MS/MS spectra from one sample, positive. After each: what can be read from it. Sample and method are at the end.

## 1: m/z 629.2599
{ion at 122.0712, 100.0 "C6H8N3+"; ion at 249.1347, 7.4 "C12H17N4O2+"; ion at 283.1220, 9.0 "C20H15N2+"; ion at 483.2032, 10.1 "C28H27N4O4+"; ion at 512.2395, 8.9; ion at 556.2478, 24.3; ion at 557.2518, 7.2; ion at 583.2755, 8.6; ion at 585.2904, 25.6; ion at 586.2928, 8.6}
Result: C34H37N4O8+; most likely C34H36N4O8 as [M+H]+. No structure assigned. A better scan would help confirm this. Retention 16.3 min.

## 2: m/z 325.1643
{ion at 115.0751, 35.9 "C6H11O2+"; ion at 143.0701, 9.9 "C7H11O3+"; ion at 149.0962, 9.0 "C10H13O+"; ion at 177.0911, 9.5 "C11H13O2+"; ion at 205.1221, 11.5 "C13H17O2+"; ion at 209.0805, 8.1 "C11H13O4+"; ion at 227.0913, 77.2 "C11H15O5+ loss of C6H10O"; ion at 233.1170, 6.4 "C14H17O3+ loss of C3H8O3"; ion at 265.1432, 100.0 "C15H21O4+ loss of C2H4O2"; ion at 293.1380, 34.4 "C16H21O5+ loss of CH4O"}
Result: C17H25O6+; most likely C17H24O6 as [M+H]+. No structure assigned. Retention 16.3 min.

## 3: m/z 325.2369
{ion at 81.0697, 33.9 "C6H9+"; ion at 93.0697, 35.0 "C7H9+"; ion at 95.0853, 30.4 "C7H11+"; ion at 107.0855, 28.1 "C8H11+"; ion at 121.1012, 54.9 "C9H13+"; ion at 135.1168, 100.0 "C10H15+"; ion at 149.1324, 52.1 "C11H17+"; ion at 205.1950, 33.4 "C15H25+"; ion at 215.1793, 46.7 "C16H23+"; ion at 233.1899, 59.0 "C16H25O+ loss of C3H8O3"}
Result: Likely the lipid MG 16:3 (C19H32O4, [M+H]+). Retention 16.5 min.

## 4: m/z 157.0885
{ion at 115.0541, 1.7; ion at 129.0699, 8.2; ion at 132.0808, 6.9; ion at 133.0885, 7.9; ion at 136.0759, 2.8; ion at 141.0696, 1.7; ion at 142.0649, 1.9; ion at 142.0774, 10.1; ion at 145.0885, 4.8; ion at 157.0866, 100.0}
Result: By mass alone: 142.0649 C10H8N+, 141.0696 C11H9+, 129.0699 C10H9+, 115.0541 C9H7+. No formula scored well. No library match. Retention 16.6 min.

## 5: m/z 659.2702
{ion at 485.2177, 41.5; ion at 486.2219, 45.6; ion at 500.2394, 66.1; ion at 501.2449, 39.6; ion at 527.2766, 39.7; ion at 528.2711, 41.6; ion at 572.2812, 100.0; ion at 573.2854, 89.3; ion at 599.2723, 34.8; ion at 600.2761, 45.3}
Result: Tentative composition C35H39N4O9+. A better scan would help confirm this. Retention 16.5 min.

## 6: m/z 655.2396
{ion at 477.2280, 10.8; ion at 507.2528, 15.4; ion at 508.2470, 100.0 "C33H34NO4+"; ion at 509.2392, 15.1; ion at 523.2338, 14.7; ion at 533.2347, 13.3; ion at 534.2432, 19.2; ion at 537.2296, 39.4; ion at 568.2519, 19.3; ion at 595.2415, 12.5}
Result: Tentative composition C35H35N4O9+. This ion alone may not settle the call. Retention 16.4 min.

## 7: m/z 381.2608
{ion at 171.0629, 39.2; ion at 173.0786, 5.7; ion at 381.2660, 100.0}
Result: Ranked ion formulas (unconfirmed): C20H38NaO5+ (75% of fragment height). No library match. Retention 16.5 min.

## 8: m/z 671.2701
{ion at 212.1073, 11.3 "C14H14NO+"; ion at 239.1180, 6.9 "C15H15N2O+"; ion at 241.1337, 7.1 "C15H17N2O+"; ion at 254.1051, 34.4 "C15H14N2O2+•"; ion at 255.1107, 7.1; ion at 267.1129, 100.0 "C16H15N2O2+"; ion at 268.1162, 13.6; ion at 284.1158, 17.5 "C16H16N2O3+•"; ion at 285.1230, 28.4 "C16H17N2O3+"; ion at 339.0978, 15.1 "C18H15N2O5+"}
Result: Tentative composition C36H39N4O9+. Retention 16.5 min.

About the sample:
Source given for the study: environmental samples
MS platform: Q Exactive
Preparation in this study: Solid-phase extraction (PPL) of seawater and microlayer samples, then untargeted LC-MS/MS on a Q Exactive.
Extract: solid-phase extraction (PPL)
Material: total organic matter
Setting: seaspray mesocosm
Study: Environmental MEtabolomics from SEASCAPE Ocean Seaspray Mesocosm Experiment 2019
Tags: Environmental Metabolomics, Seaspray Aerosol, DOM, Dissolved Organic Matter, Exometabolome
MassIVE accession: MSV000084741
